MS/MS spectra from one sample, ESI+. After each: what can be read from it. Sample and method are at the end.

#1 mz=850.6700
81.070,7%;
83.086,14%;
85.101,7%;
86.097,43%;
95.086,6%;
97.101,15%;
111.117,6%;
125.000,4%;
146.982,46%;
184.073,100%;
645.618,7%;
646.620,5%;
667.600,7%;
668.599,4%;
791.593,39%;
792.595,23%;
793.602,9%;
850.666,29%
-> Tentatively the lipid PC O-42:5 (C50H92NO7P, [M+H]+). (p = 0.69). RT 459 s.
Peak assignments: 850.666 C50H93NO7P+ precursor; 792.595 C46H83NO7P+ loss of C4H10; 791.593 C47H84O7P+ loss of C3H9N; 668.599 C44H78NO3+; 645.618 C43H81O3+; 184.073 C5H15NO4P+; 125.000 C2H6O4P+; 111.117 C8H15+; 97.101 C7H13+; 95.086 C7H11+; 86.097 C5H12N+; 85.101 C6H13+; 83.086 C6H11+; 81.070 C6H9+

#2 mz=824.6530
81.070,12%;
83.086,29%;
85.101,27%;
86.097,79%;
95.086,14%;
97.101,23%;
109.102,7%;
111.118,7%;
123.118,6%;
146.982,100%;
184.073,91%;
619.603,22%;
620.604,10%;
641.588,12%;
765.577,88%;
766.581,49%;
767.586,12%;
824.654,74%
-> Tentative composition C48H91NO7P+. This ion alone may not settle the call. (p = 0.67). RT 460 s.
Peak assignments: 824.654 C48H91NO7P+ precursor; 766.581 C44H81NO7P+ loss of C4H10; 765.577 C45H82O7P+ loss of C3H9N; 641.588 C43H77O3+; 619.603 C41H79O3+; 184.073 C5H15NO4P+; 123.118 C9H15+; 111.118 C8H15+; 109.102 C8H13+; 97.101 C7H13+; 95.086 C7H11+; 86.097 C5H12N+; 85.101 C6H13+; 83.086 C6H11+; 81.070 C6H9+

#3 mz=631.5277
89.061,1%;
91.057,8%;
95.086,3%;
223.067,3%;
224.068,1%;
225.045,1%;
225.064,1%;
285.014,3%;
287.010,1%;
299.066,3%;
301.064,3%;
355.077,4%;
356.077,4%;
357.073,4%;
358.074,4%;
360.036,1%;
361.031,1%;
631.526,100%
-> Low-mass fragments fit 95.086 C7H11+, 89.061 C4H9O2+. Often a marker: 89.061 (polyethylene glycol unit); isomers are possible. No confident formula. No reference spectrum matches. RT 460 s.

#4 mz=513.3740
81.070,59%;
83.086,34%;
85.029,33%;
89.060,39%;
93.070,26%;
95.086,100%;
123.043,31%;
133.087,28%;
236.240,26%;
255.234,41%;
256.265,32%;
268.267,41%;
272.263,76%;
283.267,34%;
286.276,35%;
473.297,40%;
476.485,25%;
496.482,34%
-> Low-mass fragments fit 95.086 C7H11+, 93.070 C7H9+, 89.060 C4H9O2+, 85.029 C4H5O2+, 83.086 C6H11+, 81.070 C6H9+. Often a marker: 89.060 (polyethylene glycol unit); isomers are possible. No confident formula. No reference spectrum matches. RT 460 s.

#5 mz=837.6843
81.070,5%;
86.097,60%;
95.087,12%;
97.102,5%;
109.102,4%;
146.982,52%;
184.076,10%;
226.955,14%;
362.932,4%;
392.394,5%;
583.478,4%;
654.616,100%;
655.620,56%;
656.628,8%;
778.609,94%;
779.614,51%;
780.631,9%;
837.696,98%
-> Precursor loses C3H9N to 778.609. Low-mass fragments fit 95.087 C7H11+, 86.097 C5H12N+, 81.070 C6H9+. No confident formula. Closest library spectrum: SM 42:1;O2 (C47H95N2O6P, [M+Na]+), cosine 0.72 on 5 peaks; too weak to name it. RT 460 s.

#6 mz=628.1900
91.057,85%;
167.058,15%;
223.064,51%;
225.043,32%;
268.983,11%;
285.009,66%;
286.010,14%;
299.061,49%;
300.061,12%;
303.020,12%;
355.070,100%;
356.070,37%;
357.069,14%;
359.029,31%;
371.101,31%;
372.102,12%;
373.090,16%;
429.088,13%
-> Reads as siloxane background ion. (p = 0.95). RT 461 s.

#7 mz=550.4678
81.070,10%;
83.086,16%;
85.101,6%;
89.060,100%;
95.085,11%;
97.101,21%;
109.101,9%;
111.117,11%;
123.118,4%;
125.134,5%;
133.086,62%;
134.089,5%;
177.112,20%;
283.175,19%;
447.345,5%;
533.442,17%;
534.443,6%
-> Tentatively CCCCCCCCC=CCCCCCCCCOCCOCCOCCOCCOCCOCCO or a related isomer (C30H60O7, [M+NH4]+). (p = 0.57). RT 462 s.
Peak assignments: 533.442 C30H61O7+ loss of NH3; 283.175 C12H27O7+; 125.134 C9H17+; 123.118 C9H15+; 111.117 C8H15+; 109.101 C8H13+; 97.101 C7H13+; 95.085 C7H11+; 85.101 C6H13+; 83.086 C6H11+; 81.070 C6H9+
Structure candidates for C30H60O7 [M+NH4]+, most likely first: 57% CCCCCCCCC=CCCCCCCCCOCCOCCOCCOCCOCCOCCO; 43% other

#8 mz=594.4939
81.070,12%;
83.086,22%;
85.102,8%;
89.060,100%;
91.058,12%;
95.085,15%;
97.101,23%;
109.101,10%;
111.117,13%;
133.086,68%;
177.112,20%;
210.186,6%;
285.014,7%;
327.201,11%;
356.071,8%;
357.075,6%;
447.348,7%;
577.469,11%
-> Tentatively CCCCCCCCC=CCCCCCCCCOCCOCCOCCOCCOCCOCCOCCO or a related isomer (C32H64O8, [M+NH4]+). Class: Organooxygen compounds. (p = 0.54). RT 464 s.
Peak assignments: 577.469 C32H65O8+ loss of NH3; 327.201 C14H31O8+; 210.186 C13H24NO+; 111.117 C8H15+; 109.101 C8H13+; 97.101 C7H13+; 95.085 C7H11+; 85.102 C6H13+; 83.086 C6H11+; 81.070 C6H9+
Structure candidates for C32H64O8 [M+NH4]+, most likely first: 54% CCCCCCCCC=CCCCCCCCCOCCOCCOCCOCCOCCOCCOCCO; 46% other

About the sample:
MS platform: Q Exactive
Run details: run type: blank
Project: hair follicles propimycin detection
Accession: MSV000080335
